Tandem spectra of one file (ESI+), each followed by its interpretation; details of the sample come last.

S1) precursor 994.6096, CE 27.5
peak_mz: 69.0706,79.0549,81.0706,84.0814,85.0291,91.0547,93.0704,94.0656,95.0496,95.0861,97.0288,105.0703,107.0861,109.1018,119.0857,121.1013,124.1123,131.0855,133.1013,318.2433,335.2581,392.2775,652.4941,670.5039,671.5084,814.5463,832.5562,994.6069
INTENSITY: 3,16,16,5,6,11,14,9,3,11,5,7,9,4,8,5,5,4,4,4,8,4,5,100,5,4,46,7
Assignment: Losses from the precursor: C6H10O5 to 832.5562, C12H20O10 to 670.5039. Fragments with one fitting formula: 121.1013 C9H13+, 119.0857 C9H11+, 107.0861 C8H11+, 105.0703 C8H9+, 95.0861 C7H11+, 94.0656 C6H8N+, 93.0704 C7H9+, 91.0547 C7H7+, 84.0814 C5H10N+.

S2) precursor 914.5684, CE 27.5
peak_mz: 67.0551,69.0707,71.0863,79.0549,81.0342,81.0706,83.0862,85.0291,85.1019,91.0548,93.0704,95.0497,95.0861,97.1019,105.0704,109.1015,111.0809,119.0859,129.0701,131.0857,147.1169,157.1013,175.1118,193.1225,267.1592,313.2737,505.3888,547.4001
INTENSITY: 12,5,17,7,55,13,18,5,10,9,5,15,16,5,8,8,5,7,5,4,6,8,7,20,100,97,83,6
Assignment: Fragments with one fitting formula: 157.1013 C12H13+, 147.1169 C11H15+, 129.0701 C10H9+, 119.0859 C9H11+, 109.1015 C8H13+, 105.0704 C8H9+, 95.0861 C7H11+, 95.0497 C6H7O+, 91.0548 C7H7+.

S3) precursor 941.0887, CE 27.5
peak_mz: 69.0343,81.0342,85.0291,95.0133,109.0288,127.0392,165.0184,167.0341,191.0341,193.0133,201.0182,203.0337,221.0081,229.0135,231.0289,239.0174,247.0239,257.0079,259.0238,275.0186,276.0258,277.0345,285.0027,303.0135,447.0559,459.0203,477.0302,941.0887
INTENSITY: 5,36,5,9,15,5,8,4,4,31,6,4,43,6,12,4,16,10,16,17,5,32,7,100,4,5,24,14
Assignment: Ion formula probably C40H29O27+. Confidence 0.78.
Assigned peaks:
  941.0887 = C40H29O27+ precursor
  477.0302 = C20H13O14+
  459.0203 = C20H11O13+
  447.0559 = C20H15O12+
  277.0345 = C13H9O7+
  275.0186 = C13H7O7+
  259.0238 = C13H7O6+
  247.0239 = C12H7O6+
  231.0289 = C12H7O5+
  193.0133 = C9H5O5+
  167.0341 = C8H7O4+
  165.0184 = C8H5O4+
  127.0392 = C6H7O3+
  109.0288 = C6H5O2+
  95.0133 = C5H3O2+
  85.0291 = C4H5O2+
  81.0342 = C5H5O+
  69.0343 = C4H5O+

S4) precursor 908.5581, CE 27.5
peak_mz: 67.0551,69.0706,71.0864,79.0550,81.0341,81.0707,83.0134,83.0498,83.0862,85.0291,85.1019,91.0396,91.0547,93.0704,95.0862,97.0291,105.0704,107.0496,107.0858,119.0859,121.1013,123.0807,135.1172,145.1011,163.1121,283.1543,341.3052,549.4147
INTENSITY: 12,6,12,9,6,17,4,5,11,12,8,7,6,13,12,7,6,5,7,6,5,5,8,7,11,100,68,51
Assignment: Likely formula C45H78O17 ([M+NH4]+, ion C45H82NO17+). Confidence 0.77.
Assigned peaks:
  549.4147 = C33H57O6+
  341.3052 = C21H41O3+
  283.1543 = C15H23O5+
  163.1121 = C11H15O+
  145.1011 = C11H13+
  135.1172 = C10H15+
  123.0807 = C8H11O+
  121.1013 = C9H13+
  119.0859 = C9H11+
  107.0858 = C8H11+
  107.0496 = C7H7O+
  105.0704 = C8H9+
  97.0291 = C5H5O2+
  95.0862 = C7H11+
  93.0704 = C7H9+
  91.0547 = C7H7+
  91.0396 = C3H7O3+
  85.1019 = C6H13+
  85.0291 = C4H5O2+
  83.0862 = C6H11+
  83.0498 = C5H7O+
  83.0134 = C4H3O2+
  81.0707 = C6H9+
  81.0341 = C5H5O+
  79.0550 = C6H7+
  71.0864 = C5H11+
  69.0706 = C5H9+
  67.0551 = C5H7+

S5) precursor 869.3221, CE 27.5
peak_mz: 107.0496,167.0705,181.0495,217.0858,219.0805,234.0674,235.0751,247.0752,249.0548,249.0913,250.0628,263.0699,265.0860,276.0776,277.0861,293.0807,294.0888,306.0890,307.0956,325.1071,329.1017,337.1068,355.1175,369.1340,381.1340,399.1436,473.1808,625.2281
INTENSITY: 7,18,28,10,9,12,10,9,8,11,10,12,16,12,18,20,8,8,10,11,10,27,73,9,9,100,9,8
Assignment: Fragments with one fitting formula: 167.0705 C9H11O3+, 107.0496 C7H7O+.

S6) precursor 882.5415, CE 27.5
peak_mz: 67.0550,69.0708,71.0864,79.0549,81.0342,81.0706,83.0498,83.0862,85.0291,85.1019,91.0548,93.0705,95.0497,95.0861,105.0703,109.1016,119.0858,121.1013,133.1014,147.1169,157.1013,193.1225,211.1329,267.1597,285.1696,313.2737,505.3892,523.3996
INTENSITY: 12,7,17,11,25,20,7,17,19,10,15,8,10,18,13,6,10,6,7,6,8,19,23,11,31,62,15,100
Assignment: Likely formula C43H76O17 ([M+NH4]+, ion C43H80NO17+). Confidence 0.81.
Assigned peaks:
  523.3996 = C31H55O6+
  505.3892 = C31H53O5+
  313.2737 = C19H37O3+
  285.1696 = C15H25O5+
  267.1597 = C15H23O4+
  211.1329 = C12H19O3+
  193.1225 = C12H17O2+
  157.1013 = C12H13+
  147.1169 = C11H15+
  133.1014 = C10H13+
  121.1013 = C9H13+
  119.0858 = C9H11+
  109.1016 = C8H13+
  105.0703 = C8H9+
  95.0861 = C7H11+
  95.0497 = C6H7O+
  93.0705 = C7H9+
  91.0548 = C7H7+
  85.1019 = C6H13+
  85.0291 = C4H5O2+
  83.0862 = C6H11+
  83.0498 = C5H7O+
  81.0706 = C6H9+
  81.0342 = C5H5O+
  79.0549 = C6H7+
  71.0864 = C5H11+
  69.0708 = C5H9+
  67.0550 = C5H7+

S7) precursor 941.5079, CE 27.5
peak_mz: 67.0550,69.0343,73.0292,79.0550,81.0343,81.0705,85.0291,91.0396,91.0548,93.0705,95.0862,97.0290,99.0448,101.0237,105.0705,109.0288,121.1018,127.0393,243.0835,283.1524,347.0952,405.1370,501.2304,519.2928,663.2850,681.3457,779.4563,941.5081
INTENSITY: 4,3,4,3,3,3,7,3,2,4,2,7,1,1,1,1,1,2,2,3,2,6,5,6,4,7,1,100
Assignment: Likely formula C46H78O18 ([M+Na]+, ion C46H78NaO18+). Confidence 0.75.
Assigned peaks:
  941.5081 = C46H78NaO18+ precursor
  779.4563 = C40H68NaO13+
  681.3457 = C33H54NaO13+
  663.2850 = C28H48NaO16+
  519.2928 = C27H44NaO8+
  501.2304 = C22H38NaO11+
  405.1370 = C15H26NaO11+
  347.0952 = C12H20NaO10+
  283.1524 = C13H24NaO5+
  243.0835 = C9H16NaO6+
  127.0393 = C6H7O3+
  121.1018 = C9H13+
  109.0288 = C6H5O2+
  105.0705 = C8H9+
  101.0237 = C4H5O3+
  99.0448 = C5H7O2+
  97.0290 = C5H5O2+
  95.0862 = C7H11+
  93.0705 = C7H9+
  91.0548 = C7H7+
  91.0396 = C3H7O3+
  85.0291 = C4H5O2+
  81.0705 = C6H9+
  81.0343 = C5H5O+
  79.0550 = C6H7+
  73.0292 = C3H5O2+
  69.0343 = C4H5O+
  67.0550 = C5H7+

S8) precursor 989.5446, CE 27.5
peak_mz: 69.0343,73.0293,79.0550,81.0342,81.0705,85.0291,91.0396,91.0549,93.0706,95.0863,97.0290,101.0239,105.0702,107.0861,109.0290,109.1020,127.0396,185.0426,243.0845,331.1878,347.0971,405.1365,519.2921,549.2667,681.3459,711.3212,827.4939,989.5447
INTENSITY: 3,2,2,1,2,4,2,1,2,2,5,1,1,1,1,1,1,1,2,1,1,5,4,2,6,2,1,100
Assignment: Ion formula probably C51H82NaO17+. Confidence 0.62.
Assigned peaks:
  989.5447 = C51H82NaO17+ precursor
  827.4939 = C45H72NaO12+
  711.3212 = C33H52NaO15+
  681.3459 = C33H54NaO13+
  549.2667 = C27H42NaO10+
  405.1365 = C15H26NaO11+
  347.0971 = C14H19O10+
  331.1878 = C18H28NaO4+
  243.0845 = C9H16NaO6+
  185.0426 = C6H10NaO5+
  127.0396 = C6H7O3+
  109.1020 = C8H13+
  109.0290 = C6H5O2+
  107.0861 = C8H11+
  105.0702 = C8H9+
  101.0239 = C4H5O3+
  97.0290 = C5H5O2+
  95.0863 = C7H11+
  93.0706 = C7H9+
  91.0549 = C7H7+
  91.0396 = C3H7O3+
  85.0291 = C4H5O2+
  81.0705 = C6H9+
  81.0342 = C5H5O+
  79.0550 = C6H7+
  73.0293 = C3H5O2+
  69.0343 = C4H5O+

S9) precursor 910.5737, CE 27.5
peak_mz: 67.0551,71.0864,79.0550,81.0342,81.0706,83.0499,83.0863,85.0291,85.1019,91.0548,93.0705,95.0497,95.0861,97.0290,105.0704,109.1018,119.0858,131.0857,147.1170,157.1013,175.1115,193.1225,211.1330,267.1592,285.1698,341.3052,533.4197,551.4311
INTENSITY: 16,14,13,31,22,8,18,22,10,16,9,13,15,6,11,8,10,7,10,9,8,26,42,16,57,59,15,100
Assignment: Likely formula C45H80O17 ([M+NH4]+, ion C45H84NO17+). Confidence 0.81.
Assigned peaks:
  551.4311 = C33H59O6+
  533.4197 = C33H57O5+
  341.3052 = C21H41O3+
  285.1698 = C15H25O5+
  267.1592 = C15H23O4+
  211.1330 = C12H19O3+
  193.1225 = C12H17O2+
  175.1115 = C12H15O+
  157.1013 = C12H13+
  147.1170 = C11H15+
  131.0857 = C10H11+
  119.0858 = C9H11+
  109.1018 = C8H13+
  105.0704 = C8H9+
  97.0290 = C5H5O2+
  95.0861 = C7H11+
  95.0497 = C6H7O+
  93.0705 = C7H9+
  91.0548 = C7H7+
  85.1019 = C6H13+
  85.0291 = C4H5O2+
  83.0863 = C6H11+
  83.0499 = C5H7O+
  81.0706 = C6H9+
  81.0342 = C5H5O+
  79.0550 = C6H7+
  71.0864 = C5H11+
  67.0551 = C5H7+

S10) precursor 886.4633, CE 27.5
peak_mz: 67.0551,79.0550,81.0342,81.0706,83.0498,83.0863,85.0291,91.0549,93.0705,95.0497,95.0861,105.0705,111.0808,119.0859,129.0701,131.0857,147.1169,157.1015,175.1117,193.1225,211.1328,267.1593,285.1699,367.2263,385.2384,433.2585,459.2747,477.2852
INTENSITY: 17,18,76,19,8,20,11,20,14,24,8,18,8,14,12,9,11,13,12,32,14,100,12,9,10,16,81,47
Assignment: Fragments with one fitting formula: 157.1015 C12H13+, 147.1169 C11H15+, 131.0857 C10H11+, 129.0701 C10H9+, 119.0859 C9H11+, 111.0808 C7H11O+, 105.0705 C8H9+, 95.0861 C7H11+, 95.0497 C6H7O+, 93.0705 C7H9+.

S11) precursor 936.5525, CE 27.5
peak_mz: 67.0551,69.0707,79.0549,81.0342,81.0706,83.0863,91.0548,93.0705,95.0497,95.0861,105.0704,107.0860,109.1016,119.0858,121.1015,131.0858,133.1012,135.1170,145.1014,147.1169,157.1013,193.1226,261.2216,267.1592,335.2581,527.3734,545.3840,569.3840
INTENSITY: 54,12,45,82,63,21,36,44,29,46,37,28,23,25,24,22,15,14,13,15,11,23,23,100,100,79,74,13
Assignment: Fragments with one fitting formula: 157.1013 C12H13+, 147.1169 C11H15+, 145.1014 C11H13+, 135.1170 C10H15+, 133.1012 C10H13+, 131.0858 C10H11+, 121.1015 C9H13+, 119.0858 C9H11+, 109.1016 C8H13+, 107.0860 C8H11+, 105.0704 C8H9+, 95.0861 C7H11+, 95.0497 C6H7O+, 93.0705 C7H9+, 91.0548 C7H7+. Commonly read as 91.0548 (benzyl or tropylium), though other structures fit.

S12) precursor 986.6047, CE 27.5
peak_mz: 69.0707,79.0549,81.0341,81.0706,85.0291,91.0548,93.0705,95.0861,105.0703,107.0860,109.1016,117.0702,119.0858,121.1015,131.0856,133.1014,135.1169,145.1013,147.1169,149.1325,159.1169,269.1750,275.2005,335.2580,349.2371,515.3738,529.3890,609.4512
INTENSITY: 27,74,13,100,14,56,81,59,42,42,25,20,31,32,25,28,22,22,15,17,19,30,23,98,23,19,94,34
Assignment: Fragments with one fitting formula: 159.1169 C12H15+, 149.1325 C11H17+, 147.1169 C11H15+, 145.1013 C11H13+, 135.1169 C10H15+, 133.1014 C10H13+, 131.0856 C10H11+, 121.1015 C9H13+, 119.0858 C9H11+, 117.0702 C9H9+, 109.1016 C8H13+, 107.0860 C8H11+, 105.0703 C8H9+, 95.0861 C7H11+, 93.0705 C7H9+, 91.0548 C7H7+. Commonly read as 91.0548 (benzyl or tropylium), though other structures fit.

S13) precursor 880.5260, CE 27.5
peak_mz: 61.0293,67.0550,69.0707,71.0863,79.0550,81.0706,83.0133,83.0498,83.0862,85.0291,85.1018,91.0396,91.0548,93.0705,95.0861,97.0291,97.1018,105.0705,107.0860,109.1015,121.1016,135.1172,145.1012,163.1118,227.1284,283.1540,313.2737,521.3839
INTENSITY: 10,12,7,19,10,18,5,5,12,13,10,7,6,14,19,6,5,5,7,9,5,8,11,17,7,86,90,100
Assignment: Likely formula C43H74O17 ([M+NH4]+, ion C43H78NO17+). Confidence 0.77.
Assigned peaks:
  521.3839 = C31H53O6+
  313.2737 = C19H37O3+
  283.1540 = C15H23O5+
  227.1284 = C12H19O4+
  163.1118 = C11H15O+
  145.1012 = C11H13+
  135.1172 = C10H15+
  121.1016 = C9H13+
  109.1015 = C8H13+
  107.0860 = C8H11+
  105.0705 = C8H9+
  97.1018 = C7H13+
  97.0291 = C5H5O2+
  95.0861 = C7H11+
  93.0705 = C7H9+
  91.0548 = C7H7+
  91.0396 = C3H7O3+
  85.1018 = C6H13+
  85.0291 = C4H5O2+
  83.0862 = C6H11+
  83.0498 = C5H7O+
  83.0133 = C4H3O2+
  81.0706 = C6H9+
  79.0550 = C6H7+
  71.0863 = C5H11+
  69.0707 = C5H9+
  67.0550 = C5H7+
  61.0293 = C2H5O2+

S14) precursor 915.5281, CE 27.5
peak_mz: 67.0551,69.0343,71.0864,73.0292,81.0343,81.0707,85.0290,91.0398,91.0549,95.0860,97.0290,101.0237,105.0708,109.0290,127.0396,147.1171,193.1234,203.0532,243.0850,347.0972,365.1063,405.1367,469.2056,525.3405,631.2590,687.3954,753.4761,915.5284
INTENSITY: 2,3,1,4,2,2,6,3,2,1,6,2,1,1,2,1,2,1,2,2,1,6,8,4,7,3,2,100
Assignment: Losses from the precursor: C6H10O5 to 753.4761. Fragments with one fitting formula: 147.1171 C11H15+, 127.0396 C6H7O3+, 109.0290 C6H5O2+, 101.0237 C4H5O3+, 97.0290 C5H5O2+, 95.0860 C7H11+, 85.0290 C4H5O2+.

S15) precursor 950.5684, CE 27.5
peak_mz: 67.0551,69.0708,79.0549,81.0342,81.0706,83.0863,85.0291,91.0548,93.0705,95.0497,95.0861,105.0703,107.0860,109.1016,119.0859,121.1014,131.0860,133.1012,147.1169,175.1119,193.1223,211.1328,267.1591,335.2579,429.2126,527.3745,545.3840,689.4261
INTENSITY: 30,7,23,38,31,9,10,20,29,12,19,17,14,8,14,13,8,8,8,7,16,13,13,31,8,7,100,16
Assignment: Fragments with one fitting formula: 147.1169 C11H15+, 133.1012 C10H13+, 131.0860 C10H11+, 121.1014 C9H13+, 119.0859 C9H11+, 109.1016 C8H13+, 107.0860 C8H11+, 105.0703 C8H9+, 95.0861 C7H11+, 95.0497 C6H7O+, 93.0705 C7H9+, 91.0548 C7H7+. Commonly read as 91.0548 (benzyl or tropylium), though other structures fit.

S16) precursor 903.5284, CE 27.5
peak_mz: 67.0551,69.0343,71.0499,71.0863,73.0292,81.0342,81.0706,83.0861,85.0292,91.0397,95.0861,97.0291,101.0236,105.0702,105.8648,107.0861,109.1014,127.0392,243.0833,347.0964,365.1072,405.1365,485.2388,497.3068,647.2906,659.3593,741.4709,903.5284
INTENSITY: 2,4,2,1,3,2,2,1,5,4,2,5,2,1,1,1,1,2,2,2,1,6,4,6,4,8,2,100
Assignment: Fragments with one fitting formula: 127.0392 C6H7O3+, 109.1014 C8H13+, 107.0861 C8H11+, 105.0702 C8H9+, 101.0236 C4H5O3+, 95.0861 C7H11+, 83.0861 C6H11+.

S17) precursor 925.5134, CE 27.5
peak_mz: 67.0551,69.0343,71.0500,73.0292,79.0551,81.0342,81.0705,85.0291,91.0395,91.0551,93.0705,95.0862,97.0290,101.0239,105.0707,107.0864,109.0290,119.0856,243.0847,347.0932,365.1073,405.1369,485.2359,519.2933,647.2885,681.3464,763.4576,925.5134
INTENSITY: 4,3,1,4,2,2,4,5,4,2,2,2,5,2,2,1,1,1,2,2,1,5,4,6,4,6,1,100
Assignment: Ion formula probably C46H78NaO17+. Confidence 0.56.
Assigned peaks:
  925.5134 = C46H78NaO17+ precursor
  681.3464 = C33H54NaO13+
  647.2885 = C28H48NaO15+
  519.2933 = C27H44NaO8+
  485.2359 = C22H38NaO10+
  405.1369 = C15H26NaO11+
  243.0847 = C9H16NaO6+
  119.0856 = C9H11+
  109.0290 = C6H5O2+
  107.0864 = C8H11+
  105.0707 = C8H9+
  101.0239 = C4H5O3+
  97.0290 = C5H5O2+
  95.0862 = C7H11+
  93.0705 = C7H9+
  91.0551 = C7H7+
  91.0395 = C3H7O3+
  85.0291 = C4H5O2+
  81.0705 = C6H9+
  81.0342 = C5H5O+
  79.0551 = C6H7+
  73.0292 = C3H5O2+
  71.0500 = C4H7O+
  69.0343 = C4H5O+
  67.0551 = C5H7+

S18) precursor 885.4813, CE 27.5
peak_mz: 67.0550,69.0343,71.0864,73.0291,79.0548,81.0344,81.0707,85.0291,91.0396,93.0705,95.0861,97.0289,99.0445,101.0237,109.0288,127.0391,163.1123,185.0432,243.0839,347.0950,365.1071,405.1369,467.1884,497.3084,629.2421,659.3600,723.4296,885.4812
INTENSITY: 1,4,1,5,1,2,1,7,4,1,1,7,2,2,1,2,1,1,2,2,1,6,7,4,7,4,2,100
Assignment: Likely formula C43H74O17 ([M+Na]+, ion C43H74NaO17+). Confidence 0.81.
Assigned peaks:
  885.4812 = C43H74NaO17+ precursor
  723.4296 = C37H64NaO12+
  629.2421 = C27H42NaO15+
  497.3084 = C25H46NaO8+
  467.1884 = C21H32NaO10+
  405.1369 = C15H26NaO11+
  365.1071 = C12H22NaO11+
  347.0950 = C12H20NaO10+
  243.0839 = C9H16NaO6+
  185.0432 = C6H10NaO5+
  163.1123 = C11H15O+
  127.0391 = C6H7O3+
  109.0288 = C6H5O2+
  101.0237 = C4H5O3+
  99.0445 = C5H7O2+
  97.0289 = C5H5O2+
  95.0861 = C7H11+
  93.0705 = C7H9+
  91.0396 = C3H7O3+
  85.0291 = C4H5O2+
  81.0707 = C6H9+
  81.0344 = C5H5O+
  79.0548 = C6H7+
  73.0291 = C3H5O2+
  71.0864 = C5H11+
  69.0343 = C4H5O+
  67.0550 = C5H7+

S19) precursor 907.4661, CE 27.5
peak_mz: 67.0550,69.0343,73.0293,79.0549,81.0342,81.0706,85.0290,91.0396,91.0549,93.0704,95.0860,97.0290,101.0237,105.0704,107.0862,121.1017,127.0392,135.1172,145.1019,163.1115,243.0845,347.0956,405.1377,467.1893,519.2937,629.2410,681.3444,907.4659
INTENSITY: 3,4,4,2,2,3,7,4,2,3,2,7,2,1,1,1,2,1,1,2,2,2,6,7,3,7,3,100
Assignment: Likely formula C45H72O17 ([M+Na]+, ion C45H72NaO17+). Confidence 0.85.
Assigned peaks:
  907.4659 = C45H72NaO17+ precursor
  629.2410 = C27H42NaO15+
  519.2937 = C27H44NaO8+
  467.1893 = C21H32NaO10+
  405.1377 = C15H26NaO11+
  347.0956 = C12H20NaO10+
  243.0845 = C9H16NaO6+
  163.1115 = C11H15O+
  145.1019 = C11H13+
  135.1172 = C10H15+
  127.0392 = C6H7O3+
  121.1017 = C9H13+
  107.0862 = C8H11+
  105.0704 = C8H9+
  101.0237 = C4H5O3+
  97.0290 = C5H5O2+
  95.0860 = C7H11+
  93.0704 = C7H9+
  91.0549 = C7H7+
  91.0396 = C3H7O3+
  85.0290 = C4H5O2+
  81.0706 = C6H9+
  81.0342 = C5H5O+
  79.0549 = C6H7+
  73.0293 = C3H5O2+
  69.0343 = C4H5O+
  67.0550 = C5H7+

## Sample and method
Species named by the depositors: Punica granatum
MS platform: Q Exactive
Project: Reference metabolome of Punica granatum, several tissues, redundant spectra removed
